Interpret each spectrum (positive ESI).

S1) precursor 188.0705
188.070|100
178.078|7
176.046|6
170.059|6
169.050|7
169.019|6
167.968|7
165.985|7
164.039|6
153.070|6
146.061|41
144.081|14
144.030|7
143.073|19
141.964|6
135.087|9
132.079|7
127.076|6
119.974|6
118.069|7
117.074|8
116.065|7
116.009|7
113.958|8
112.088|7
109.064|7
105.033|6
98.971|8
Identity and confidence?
The ion is C11H10NO2+. Retention 92 s.

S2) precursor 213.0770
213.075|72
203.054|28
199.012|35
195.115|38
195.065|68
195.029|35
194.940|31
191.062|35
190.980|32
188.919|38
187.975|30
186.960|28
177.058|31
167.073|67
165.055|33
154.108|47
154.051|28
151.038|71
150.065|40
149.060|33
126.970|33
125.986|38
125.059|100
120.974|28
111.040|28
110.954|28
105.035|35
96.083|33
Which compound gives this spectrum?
Ion formula probably C10H13O5+. Much of the strong signal is not assigned to this ion. Retention 100 s.

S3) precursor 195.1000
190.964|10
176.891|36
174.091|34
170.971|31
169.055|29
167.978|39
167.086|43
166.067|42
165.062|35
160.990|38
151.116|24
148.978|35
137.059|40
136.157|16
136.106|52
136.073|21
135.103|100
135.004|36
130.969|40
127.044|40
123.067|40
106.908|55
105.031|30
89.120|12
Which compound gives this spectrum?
Ion formula probably C9H16NaO3+. This ion alone may not settle the call. Much of the strong signal is not assigned to this ion. Retention 100 s.

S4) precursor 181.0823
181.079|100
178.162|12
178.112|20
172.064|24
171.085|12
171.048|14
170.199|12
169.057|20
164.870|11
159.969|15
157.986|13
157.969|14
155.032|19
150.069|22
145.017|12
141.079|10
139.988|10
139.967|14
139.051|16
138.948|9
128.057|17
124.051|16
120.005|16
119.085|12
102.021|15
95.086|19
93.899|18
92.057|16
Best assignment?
Low-mass fragments fit 95.086 C7H11+. No confident formula. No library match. Retention 120 s.

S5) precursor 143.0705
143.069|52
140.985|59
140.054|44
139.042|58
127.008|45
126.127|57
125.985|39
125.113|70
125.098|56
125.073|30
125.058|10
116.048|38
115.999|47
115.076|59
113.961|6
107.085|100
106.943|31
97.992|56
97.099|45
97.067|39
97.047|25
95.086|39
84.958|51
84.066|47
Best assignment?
Ion formula probably C7H11O3+. Much of the strong signal is not assigned to this ion. Retention 138 s.

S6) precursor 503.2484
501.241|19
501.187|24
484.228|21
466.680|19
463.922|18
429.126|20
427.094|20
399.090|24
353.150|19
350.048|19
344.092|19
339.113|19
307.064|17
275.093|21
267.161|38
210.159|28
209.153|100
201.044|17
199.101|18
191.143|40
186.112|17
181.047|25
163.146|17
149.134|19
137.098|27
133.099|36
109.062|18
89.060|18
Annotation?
Ion formula probably C24H39O11+. Much of the strong signal is not assigned to this ion. Retention 181 s.

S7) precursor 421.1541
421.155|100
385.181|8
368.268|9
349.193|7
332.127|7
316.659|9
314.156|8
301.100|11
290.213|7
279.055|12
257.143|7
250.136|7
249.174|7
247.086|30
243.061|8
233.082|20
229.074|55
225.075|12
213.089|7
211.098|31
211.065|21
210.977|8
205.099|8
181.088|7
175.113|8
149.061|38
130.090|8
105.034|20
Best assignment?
Ranked ion formulas (unconfirmed): C20H26N2O6P+ (score 0.11, explains 85%). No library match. Retention 207 s.

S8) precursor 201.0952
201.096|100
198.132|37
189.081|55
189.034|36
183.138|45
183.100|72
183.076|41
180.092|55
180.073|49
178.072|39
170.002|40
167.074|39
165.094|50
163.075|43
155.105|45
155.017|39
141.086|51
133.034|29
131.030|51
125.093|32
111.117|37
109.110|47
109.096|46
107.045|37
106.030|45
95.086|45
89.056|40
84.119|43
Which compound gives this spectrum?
Low-mass fragments fit 111.117 C8H15+, 95.086 C7H11+. No confident formula. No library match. Retention 231 s.

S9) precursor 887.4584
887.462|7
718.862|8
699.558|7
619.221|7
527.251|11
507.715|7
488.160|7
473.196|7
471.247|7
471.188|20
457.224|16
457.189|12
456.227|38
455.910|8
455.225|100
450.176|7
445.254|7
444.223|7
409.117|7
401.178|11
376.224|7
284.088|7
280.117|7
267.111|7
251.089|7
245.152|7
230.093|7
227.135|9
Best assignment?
Ion formula probably C42H72NaO18+. Retention 269 s.

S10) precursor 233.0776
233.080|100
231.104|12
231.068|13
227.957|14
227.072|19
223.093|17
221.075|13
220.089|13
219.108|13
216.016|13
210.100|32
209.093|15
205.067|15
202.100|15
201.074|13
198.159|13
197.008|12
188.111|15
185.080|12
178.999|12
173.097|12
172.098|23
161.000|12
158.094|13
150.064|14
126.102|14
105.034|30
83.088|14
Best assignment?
Ion formula probably C11H14NaO4+. This ion alone may not settle the call. Much of the strong signal is not assigned to this ion. Retention 275 s.

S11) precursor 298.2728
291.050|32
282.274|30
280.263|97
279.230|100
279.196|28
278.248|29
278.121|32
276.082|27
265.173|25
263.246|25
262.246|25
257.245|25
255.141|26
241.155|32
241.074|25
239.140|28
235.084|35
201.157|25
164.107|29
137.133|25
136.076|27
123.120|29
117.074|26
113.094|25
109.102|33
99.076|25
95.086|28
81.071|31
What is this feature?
Ion formula probably C18H36NO2+. Much of the strong signal is not assigned to this ion. Retention 299 s.

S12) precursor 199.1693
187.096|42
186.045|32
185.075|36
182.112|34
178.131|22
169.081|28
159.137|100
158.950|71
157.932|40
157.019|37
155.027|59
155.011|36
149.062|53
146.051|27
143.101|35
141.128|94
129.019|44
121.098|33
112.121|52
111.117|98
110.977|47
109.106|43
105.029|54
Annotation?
Ion formula probably C12H23O2+. Much of the strong signal is not assigned to this ion. Retention 316 s.

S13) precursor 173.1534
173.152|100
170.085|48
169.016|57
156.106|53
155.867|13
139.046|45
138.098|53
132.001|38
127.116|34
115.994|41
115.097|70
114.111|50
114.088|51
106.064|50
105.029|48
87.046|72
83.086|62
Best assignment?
Low-mass fragments fit 83.086 C6H11+. No confident formula. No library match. Retention 342 s.

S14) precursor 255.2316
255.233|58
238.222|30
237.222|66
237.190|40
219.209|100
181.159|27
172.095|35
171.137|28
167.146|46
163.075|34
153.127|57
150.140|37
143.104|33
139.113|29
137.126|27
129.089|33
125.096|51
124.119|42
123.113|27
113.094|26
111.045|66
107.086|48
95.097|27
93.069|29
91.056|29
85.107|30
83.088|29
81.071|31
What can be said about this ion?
The ion is C16H31O2+. Retention 370 s.

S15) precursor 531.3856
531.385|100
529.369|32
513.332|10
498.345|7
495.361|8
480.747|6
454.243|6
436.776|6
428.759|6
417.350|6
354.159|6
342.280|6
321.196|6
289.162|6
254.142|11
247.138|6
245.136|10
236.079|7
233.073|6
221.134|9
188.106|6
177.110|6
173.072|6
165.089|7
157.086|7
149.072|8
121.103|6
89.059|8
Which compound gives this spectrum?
Ion formula probably C27H56NaO8+. This ion alone may not settle the call. Retention 398 s.

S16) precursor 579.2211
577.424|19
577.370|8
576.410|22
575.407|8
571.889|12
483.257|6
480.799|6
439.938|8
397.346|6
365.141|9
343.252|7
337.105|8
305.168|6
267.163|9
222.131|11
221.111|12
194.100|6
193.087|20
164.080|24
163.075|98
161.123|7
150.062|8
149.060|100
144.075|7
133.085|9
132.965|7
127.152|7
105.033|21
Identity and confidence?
Ion formula probably C32H35O10+. Class: Benzene and substituted derivatives. A better scan would help confirm this. Confidence 0.74. Retention 400 s.
Peak formulas, by exact mass: 337.105 C20H17O5+; 193.087 C11H13O3+; 163.075 C10H11O2+; 149.060 C9H9O2+; 133.085 C6H13O3+; 105.033 C7H5O+

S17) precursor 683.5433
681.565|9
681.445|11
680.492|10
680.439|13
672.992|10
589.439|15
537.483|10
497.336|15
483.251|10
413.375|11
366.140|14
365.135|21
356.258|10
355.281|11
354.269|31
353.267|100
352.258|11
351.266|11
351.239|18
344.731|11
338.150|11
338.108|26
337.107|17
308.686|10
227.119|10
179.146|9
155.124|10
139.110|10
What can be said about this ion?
The ion is C38H76NaO8+. This ion alone may not settle the call. Retention 440 s.

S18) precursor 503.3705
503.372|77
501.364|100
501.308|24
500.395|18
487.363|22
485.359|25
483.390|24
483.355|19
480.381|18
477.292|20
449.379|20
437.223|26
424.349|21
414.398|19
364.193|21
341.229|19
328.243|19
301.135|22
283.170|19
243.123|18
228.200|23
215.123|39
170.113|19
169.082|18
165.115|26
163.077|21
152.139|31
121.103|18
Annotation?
Losses from the precursor: H2O to 485.359. Low-mass fragments fit 121.103 C9H13+. No confident formula. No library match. Retention 460 s.

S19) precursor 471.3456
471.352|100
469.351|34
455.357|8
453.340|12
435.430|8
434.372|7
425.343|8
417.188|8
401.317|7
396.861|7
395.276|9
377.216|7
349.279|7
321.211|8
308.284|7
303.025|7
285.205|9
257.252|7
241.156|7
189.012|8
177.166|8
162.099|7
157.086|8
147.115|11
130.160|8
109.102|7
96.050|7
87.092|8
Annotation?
The ion is C30H47O4+. A better scan would help confirm this. Retention 465 s.

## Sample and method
Source: Homo sapiens
Acquired on: maXis (Bruker Daltonics maXis series)
Preparation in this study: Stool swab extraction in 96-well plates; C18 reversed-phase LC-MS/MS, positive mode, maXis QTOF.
Material: human stool
Data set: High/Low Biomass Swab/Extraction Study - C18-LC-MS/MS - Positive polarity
Tags: HighBiomass, LowBiomass
Repository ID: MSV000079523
